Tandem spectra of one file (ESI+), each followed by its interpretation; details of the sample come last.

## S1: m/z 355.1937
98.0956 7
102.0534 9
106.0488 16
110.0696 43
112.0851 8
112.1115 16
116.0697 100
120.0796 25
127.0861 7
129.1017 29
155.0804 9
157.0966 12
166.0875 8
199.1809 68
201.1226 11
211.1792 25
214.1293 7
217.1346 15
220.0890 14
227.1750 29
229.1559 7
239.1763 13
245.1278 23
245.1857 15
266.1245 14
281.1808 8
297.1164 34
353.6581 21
Small ions: 116.0697 C5H10NO2+, 112.1115 C7H14N+, 106.0488 C3H8NO3+, 102.0534 C4H8NO2+, 98.0956 C6H12N+. tR 5.0 min.

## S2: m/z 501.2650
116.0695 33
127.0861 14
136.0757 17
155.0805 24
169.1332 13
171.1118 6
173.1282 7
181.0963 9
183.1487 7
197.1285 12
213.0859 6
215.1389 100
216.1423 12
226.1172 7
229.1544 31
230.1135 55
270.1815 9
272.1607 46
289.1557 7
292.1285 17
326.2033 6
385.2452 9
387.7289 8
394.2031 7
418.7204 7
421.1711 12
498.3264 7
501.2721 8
Small ions: 116.0695 C5H10NO2+. tR 5.3 min.

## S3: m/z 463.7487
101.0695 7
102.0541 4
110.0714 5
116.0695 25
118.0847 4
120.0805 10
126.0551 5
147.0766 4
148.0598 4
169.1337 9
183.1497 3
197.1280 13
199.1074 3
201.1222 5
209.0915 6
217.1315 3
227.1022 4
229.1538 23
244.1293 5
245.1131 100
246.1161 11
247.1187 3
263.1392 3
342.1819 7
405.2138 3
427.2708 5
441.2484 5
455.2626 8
Small ions: 116.0695 C5H10NO2+, 101.0695 C4H9N2O+. tR 5.5 min.

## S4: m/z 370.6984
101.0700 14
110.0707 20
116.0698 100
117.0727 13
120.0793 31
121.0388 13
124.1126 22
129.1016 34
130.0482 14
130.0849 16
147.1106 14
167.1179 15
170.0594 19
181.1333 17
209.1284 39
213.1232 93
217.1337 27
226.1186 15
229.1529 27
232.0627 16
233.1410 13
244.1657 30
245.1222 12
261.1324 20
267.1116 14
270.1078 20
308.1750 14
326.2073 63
Small ions: 147.1106 C6H15N2O2+, 124.1126 C8H14N+, 116.0698 C5H10NO2+, 101.0700 C4H9N2O+. tR 5.5 min.

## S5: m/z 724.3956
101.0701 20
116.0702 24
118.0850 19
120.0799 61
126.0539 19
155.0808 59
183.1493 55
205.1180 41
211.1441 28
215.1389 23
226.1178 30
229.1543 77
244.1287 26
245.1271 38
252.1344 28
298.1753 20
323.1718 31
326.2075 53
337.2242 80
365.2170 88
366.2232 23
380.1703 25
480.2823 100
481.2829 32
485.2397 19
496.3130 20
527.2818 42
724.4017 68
Tentative formulas, best first: C32H54N9O10+ (score 0.15, explains 100%). Small ions: 118.0850 C5H12NO2+, 116.0702 C5H10NO2+, 101.0701 C4H9N2O+. tR 5.6 min.

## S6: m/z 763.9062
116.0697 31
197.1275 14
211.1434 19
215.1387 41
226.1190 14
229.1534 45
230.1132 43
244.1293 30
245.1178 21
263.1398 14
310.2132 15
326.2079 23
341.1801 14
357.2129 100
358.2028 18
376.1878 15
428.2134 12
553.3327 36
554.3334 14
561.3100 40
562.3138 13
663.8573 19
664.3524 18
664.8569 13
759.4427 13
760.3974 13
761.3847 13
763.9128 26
Small ions: 116.0697 C5H10NO2+. tR 5.7 min.

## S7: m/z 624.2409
102.0549 7 C4H8NO2+
110.0705 21 C5H8N3+
116.0700 42 C5H10NO2+
118.0850 6 C5H12NO2+
120.0807 12
136.0757 8 C8H10NO+
183.1493 16
189.0871 9
211.1444 13
215.1401 22
217.0825 16
217.1337 11
227.1035 10
229.1543 29
230.1149 8
230.1577 6
243.1339 25
244.1310 15
245.1168 9
326.2076 10
342.1812 8
356.2172 9
380.1242 7
382.1758 7
481.1869 6
527.1923 17
583.3250 7
624.2450 100 C29H39N5NaO7S+ precursor
Ion C29H39N5NaO7S+, likely [M+Na]+ of C29H39N5O7S; structure open. Another ion of the same compound would help confirm this. tR 6.0 min.

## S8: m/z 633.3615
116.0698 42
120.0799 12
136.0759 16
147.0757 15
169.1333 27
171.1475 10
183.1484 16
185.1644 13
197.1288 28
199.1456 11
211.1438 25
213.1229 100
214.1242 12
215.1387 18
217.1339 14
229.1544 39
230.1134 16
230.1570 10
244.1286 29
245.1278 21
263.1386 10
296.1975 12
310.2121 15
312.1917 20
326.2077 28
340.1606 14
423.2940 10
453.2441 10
Small ions: 116.0698 C5H10NO2+. tR 6.1 min.

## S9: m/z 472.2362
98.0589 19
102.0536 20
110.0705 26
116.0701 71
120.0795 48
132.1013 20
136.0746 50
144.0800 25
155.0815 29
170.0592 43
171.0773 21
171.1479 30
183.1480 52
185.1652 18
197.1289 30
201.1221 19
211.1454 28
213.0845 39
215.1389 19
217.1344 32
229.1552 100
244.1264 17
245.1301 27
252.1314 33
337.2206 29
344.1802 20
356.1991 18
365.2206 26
Small ions: 116.0701 C5H10NO2+, 102.0536 C4H8NO2+. tR 6.2 min.

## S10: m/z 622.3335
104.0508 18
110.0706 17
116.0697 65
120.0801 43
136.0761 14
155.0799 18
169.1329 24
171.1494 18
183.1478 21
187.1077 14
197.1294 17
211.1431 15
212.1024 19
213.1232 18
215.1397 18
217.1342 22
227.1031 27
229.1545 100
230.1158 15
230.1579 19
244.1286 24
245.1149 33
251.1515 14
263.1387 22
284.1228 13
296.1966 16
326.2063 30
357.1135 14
Small ions: 116.0697 C5H10NO2+. tR 6.4 min.

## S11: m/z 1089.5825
126.0546 5 C6H8NO2+
155.0809 6 C7H11N2O2+
186.0762 8
201.1225 17 C9H17N2O3+
204.0866 11
217.1326 9 C13H17N2O+
229.1549 41
245.1286 8
274.0916 8
286.1757 12
300.1918 25
326.2063 6
344.1823 14
376.1869 6
383.2291 100
384.2327 15
399.2022 8
463.2538 12
464.2553 6
530.2939 5
560.3057 5
583.3271 6
627.3486 40
628.3497 13
707.3757 9
790.4095 8
791.4139 6
1089.5833 27 C55H81N10O13+ precursor
Ion C55H81N10O13+, likely [M+H]+ of C55H80N10O13; structure open. Likely class: Polypeptides. tR 6.5 min.
Possible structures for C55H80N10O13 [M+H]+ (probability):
  0.50 CCC(C)C(NC(=O)C1CCCN1C(=O)CNC(=O)C1CCCN1C(=O)C(Cc1ccccc1)NC(=O)C1CCCN1C(=O)C(Cc1ccc(O)cc1)NC(=O)C(NC(=O)C(CC(C)C)NC(=O)C(N)CO)C(C)C)C(=O)O
  0.50 not listed

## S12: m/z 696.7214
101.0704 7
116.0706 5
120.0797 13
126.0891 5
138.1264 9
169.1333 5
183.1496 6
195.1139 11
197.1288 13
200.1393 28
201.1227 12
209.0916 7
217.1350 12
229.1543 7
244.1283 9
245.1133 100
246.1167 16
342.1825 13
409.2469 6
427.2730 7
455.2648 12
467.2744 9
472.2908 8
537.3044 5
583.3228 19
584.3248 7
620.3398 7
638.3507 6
Tentative formulas, best first: C45H94NO3+ (score 0.23, explains 39%). Small ions: 116.0706 C5H10NO2+, 101.0704 C4H9N2O+. tR 6.9 min.

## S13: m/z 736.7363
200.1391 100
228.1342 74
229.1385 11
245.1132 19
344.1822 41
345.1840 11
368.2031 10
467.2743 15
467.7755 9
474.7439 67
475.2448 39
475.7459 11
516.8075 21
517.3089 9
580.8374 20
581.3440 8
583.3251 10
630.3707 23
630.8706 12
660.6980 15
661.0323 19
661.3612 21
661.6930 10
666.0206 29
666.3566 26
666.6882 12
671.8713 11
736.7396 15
No confident match or formula. tR 7.0 min.

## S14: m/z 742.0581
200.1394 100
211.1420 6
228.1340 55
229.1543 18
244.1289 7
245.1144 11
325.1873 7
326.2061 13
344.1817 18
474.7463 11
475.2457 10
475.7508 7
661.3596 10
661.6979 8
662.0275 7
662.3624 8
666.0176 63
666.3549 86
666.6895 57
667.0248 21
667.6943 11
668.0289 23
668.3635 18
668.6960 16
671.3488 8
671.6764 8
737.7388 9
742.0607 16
Losses from the precursor: C2H5NO2 to 667.0248. tR 7.0 min.

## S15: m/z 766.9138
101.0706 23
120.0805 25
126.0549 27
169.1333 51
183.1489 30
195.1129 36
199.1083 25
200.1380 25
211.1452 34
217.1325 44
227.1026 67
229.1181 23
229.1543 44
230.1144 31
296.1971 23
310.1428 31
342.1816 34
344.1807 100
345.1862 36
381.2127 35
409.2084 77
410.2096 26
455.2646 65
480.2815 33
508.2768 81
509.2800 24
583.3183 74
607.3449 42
Small ions: 101.0706 C4H9N2O+. tR 7.0 min.

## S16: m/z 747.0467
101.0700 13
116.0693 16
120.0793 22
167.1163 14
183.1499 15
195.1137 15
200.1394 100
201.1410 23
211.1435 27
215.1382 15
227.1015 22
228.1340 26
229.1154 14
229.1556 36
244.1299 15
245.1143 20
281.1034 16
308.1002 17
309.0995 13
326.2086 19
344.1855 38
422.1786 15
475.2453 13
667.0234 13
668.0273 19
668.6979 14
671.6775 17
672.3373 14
Small ions: 116.0693 C5H10NO2+, 101.0700 C4H9N2O+. tR 7.0 min.

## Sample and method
Organism: Photorhabdus or Xenorhabdus
MS platform: impact
Preparation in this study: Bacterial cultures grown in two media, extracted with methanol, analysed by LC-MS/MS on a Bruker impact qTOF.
Extract: methanol
Method: Bruker impact qTOF LC-MS/MS
Material: bacterial culture extract
Dataset: PhotoXeno Thai screen
Keywords: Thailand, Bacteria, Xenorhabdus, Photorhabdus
